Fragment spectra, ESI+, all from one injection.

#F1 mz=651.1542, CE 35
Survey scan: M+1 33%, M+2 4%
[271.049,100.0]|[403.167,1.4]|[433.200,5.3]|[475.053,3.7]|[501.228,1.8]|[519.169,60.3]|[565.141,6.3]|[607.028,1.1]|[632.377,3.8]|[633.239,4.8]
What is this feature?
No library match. Ranked ion formulas (unconfirmed): C23H32N4O16P+, score 0.11. RT 65.1 min.

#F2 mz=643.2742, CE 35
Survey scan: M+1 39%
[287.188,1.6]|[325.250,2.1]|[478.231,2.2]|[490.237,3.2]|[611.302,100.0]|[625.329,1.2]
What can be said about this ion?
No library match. Ranked ion formulas (unconfirmed): C36H40FN4O4S+, score 0.20. RT 65.2 min.

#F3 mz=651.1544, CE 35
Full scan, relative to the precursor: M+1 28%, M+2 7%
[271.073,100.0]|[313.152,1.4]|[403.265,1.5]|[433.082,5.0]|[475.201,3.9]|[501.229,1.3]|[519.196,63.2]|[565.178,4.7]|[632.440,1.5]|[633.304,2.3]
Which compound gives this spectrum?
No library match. Ranked ion formulas (unconfirmed): C21H37N2O17P2+, score 0.11. RT 65.5 min.

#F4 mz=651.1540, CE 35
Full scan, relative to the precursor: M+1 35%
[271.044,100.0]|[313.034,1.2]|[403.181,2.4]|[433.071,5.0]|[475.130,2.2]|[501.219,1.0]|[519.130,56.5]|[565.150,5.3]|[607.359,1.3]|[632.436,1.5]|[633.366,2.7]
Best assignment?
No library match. Ranked ion formulas (unconfirmed): C33H33O10P2+, score 0.18. RT 65.5 min.

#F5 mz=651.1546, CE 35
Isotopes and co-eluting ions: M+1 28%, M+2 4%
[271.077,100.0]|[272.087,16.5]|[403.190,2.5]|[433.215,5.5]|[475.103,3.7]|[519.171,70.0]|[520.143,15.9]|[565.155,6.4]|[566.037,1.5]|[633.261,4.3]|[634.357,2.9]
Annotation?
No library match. Ranked ion formulas (unconfirmed): C27H32NaO17+, score 0.14. RT 65.6 min.

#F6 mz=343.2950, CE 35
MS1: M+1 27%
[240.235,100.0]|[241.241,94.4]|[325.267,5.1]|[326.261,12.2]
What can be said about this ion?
Ion formula probably C19H39N2O3+. This scan alone may not settle the call. Some main peaks are unassigned, so the spectrum may be mixed. RT 65.6 min.

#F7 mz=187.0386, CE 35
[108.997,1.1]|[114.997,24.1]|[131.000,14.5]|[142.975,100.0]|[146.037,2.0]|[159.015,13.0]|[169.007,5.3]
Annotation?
Likely inorganic or metal-containing ion. This scan alone may not settle the call. The spectrum may be mixed. RT 66.3 min.

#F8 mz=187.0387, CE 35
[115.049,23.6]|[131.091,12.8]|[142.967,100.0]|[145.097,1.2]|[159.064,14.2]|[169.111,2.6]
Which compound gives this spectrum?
Likely inorganic or metal-containing ion. This scan alone may not settle the call. The spectrum may be mixed. RT 66.3 min.

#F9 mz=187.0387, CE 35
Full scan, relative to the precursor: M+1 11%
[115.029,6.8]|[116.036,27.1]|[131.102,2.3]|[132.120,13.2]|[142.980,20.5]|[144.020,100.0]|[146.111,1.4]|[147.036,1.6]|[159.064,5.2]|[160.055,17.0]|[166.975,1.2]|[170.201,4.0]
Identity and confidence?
Likely inorganic or metal-containing ion. This scan alone may not settle the call. RT 66.5 min.

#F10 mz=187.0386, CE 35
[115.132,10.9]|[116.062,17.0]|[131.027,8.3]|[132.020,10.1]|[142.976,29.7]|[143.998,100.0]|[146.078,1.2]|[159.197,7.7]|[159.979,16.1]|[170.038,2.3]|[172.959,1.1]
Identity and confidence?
Likely inorganic or metal-containing ion. This scan alone may not settle the call. The spectrum may be mixed. RT 66.5 min.

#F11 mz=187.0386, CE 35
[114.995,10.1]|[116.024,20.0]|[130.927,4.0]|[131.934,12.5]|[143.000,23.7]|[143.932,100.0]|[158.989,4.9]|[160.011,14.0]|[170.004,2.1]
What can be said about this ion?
Likely inorganic or metal-containing ion. This scan alone may not settle the call. The spectrum may be mixed. RT 66.6 min.

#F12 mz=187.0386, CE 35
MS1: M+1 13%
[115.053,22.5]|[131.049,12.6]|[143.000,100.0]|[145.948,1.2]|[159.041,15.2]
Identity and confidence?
Ion formula probably C11H7O3+. This spectrum alone may not be enough to confirm it. Some main peaks are unassigned, so the spectrum may be mixed. RT 66.7 min.

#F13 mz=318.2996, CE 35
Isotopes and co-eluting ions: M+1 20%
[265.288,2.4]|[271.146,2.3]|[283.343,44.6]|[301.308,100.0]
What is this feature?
Ion formula probably C18H40NO3+. Some main peaks are unassigned, so the spectrum may be mixed. RT 66.8 min.

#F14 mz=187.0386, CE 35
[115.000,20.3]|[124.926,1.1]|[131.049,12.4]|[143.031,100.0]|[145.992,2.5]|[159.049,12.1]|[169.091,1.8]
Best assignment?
Likely inorganic or metal-containing ion. This scan alone may not settle the call. RT 67.1 min.

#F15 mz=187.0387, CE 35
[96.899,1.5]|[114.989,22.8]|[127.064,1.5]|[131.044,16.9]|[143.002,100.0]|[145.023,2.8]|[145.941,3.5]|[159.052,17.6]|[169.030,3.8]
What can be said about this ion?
Likely inorganic or metal-containing ion. This scan alone may not settle the call. RT 67.1 min.

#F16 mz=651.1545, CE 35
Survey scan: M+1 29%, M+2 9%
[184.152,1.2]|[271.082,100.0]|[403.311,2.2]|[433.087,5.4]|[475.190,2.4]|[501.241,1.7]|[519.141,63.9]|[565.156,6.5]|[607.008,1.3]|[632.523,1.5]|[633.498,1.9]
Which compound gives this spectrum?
Ion formula C29H31O17+; adduct and structure open. This scan alone may not settle the call. RT 67.2 min.
Peak formulas, by exact mass: m/z 565.156 C26H29O14+ loss of C3H2O3; m/z 271.082 C12H15O7+

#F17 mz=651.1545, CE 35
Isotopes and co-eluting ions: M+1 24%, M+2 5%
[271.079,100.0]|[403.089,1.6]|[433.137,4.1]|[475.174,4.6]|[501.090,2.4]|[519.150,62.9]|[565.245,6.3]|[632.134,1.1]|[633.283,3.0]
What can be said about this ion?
Ion formula C29H31O17+; adduct and structure open. This scan alone may not settle the call. RT 67.2 min.

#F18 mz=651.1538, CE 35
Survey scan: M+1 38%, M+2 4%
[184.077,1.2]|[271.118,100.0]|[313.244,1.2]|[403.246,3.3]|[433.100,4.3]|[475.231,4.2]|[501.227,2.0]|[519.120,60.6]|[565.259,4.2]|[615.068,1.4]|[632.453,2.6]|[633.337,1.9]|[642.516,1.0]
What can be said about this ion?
Ion formula C29H31O17+; adduct and structure open. This scan alone may not settle the call. RT 67.2 min.
Peak formulas, by exact mass: m/z 271.118 C13H19O6+

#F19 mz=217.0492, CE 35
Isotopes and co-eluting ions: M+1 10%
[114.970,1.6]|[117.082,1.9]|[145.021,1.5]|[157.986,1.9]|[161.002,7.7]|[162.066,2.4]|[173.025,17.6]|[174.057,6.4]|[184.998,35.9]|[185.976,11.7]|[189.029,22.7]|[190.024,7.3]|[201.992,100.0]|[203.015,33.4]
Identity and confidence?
Ion formula C12H9O4+; adduct and structure open. This scan alone may not settle the call. Some main peaks are unassigned, so the spectrum may be mixed. RT 67.5 min.

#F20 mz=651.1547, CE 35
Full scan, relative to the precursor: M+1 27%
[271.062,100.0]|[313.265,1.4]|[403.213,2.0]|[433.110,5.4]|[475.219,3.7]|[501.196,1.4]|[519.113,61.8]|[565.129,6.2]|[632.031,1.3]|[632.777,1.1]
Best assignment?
Ion formula probably C29H31O17+. This spectrum alone may not be enough to confirm it. RT 67.6 min.

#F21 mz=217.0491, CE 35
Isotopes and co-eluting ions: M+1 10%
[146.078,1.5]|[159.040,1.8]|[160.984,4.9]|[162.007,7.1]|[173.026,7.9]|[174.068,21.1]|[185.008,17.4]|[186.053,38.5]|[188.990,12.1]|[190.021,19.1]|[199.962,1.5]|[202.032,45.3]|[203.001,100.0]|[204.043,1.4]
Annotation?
Ion formula C12H9O4+; adduct and structure open. This scan alone may not settle the call. Some main peaks are unassigned, so the spectrum may be mixed. RT 67.6 min.

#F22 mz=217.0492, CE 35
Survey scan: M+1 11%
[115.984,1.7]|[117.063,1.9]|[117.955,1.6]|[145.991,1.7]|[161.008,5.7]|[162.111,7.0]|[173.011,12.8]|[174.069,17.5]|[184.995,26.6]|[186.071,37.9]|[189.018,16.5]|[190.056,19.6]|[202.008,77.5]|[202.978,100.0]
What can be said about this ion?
Ion formula C12H9O4+; adduct and structure open. This scan alone may not settle the call. Some main peaks are unassigned, so the spectrum may be mixed. RT 67.6 min.

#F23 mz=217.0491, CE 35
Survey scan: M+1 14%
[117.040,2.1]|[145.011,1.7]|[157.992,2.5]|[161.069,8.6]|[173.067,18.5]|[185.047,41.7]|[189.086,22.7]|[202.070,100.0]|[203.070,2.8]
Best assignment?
Ion formula C12H9O4+; adduct and structure open. This scan alone may not settle the call. Some main peaks are unassigned, so the spectrum may be mixed. RT 67.8 min.

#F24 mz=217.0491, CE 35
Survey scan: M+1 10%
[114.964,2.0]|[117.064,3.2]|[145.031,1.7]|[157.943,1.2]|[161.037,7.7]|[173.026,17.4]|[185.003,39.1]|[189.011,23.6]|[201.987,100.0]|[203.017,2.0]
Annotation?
Ion formula C12H9O4+; adduct and structure open. This scan alone may not settle the call. Some main peaks are unassigned, so the spectrum may be mixed. RT 67.8 min.

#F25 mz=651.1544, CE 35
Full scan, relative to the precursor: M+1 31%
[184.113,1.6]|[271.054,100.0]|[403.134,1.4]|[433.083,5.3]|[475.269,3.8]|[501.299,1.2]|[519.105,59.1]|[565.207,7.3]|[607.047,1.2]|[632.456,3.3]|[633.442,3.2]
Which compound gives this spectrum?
Ion formula probably C29H31O17+. RT 68.1 min.
Peak formulas, by exact mass: m/z 433.083 C13H21O16+
Candidates for C29H30O17 [M+H]+, with the chance of each: Malonylapiin, O=C(O)CC(=O)OCC1OC(Oc2cc(O)c3c(=O)cc(-c4ccc(O)cc4)oc3c2)C(OC2OCC(O)(CO)C2O)C(O)C1O: 23%; not listed: 77%

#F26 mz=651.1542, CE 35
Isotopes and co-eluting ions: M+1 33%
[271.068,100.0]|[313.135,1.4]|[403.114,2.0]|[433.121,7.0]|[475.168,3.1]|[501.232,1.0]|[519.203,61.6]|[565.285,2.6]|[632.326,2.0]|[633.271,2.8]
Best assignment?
Ion formula C29H31O17+; adduct and structure open. This scan alone may not settle the call. RT 68.1 min.

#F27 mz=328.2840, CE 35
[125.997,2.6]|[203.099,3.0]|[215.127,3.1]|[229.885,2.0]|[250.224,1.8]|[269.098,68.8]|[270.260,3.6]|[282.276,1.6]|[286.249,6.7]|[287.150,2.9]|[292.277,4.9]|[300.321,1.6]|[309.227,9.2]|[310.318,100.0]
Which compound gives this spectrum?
Ion formula probably C19H38NO3+. This scan alone may not settle the call. Some main peaks are unassigned, so the spectrum may be mixed. RT 68.8 min.

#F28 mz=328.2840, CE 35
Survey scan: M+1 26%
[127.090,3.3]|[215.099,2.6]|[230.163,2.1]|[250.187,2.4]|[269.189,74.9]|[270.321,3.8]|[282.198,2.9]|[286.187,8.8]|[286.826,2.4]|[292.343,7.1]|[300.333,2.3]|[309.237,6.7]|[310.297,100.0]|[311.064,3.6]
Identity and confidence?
Ion formula probably C19H38NO3+. This scan alone may not settle the call. Some main peaks are unassigned, so the spectrum may be mixed. RT 68.9 min.

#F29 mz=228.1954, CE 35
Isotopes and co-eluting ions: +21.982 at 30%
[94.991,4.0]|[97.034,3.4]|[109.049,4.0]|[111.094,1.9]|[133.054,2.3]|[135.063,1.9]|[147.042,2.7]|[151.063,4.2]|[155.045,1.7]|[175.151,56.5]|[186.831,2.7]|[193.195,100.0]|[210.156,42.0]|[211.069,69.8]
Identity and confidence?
Ion formula probably C13H26NO2+. This scan alone may not settle the call. Some main peaks are unassigned, so the spectrum may be mixed. RT 70.1 min.

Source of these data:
Listed for the study as a whole: Petroselinum crispum, blank sample
Acquired on: LTQ-FT (Thermo Fisher Scientific)
Sample: organism: Petroselinum crispum; cultivar: Paramount; treatment: cultivation shelf grown
Dataset: LC-MS analysis of parsley
Accession: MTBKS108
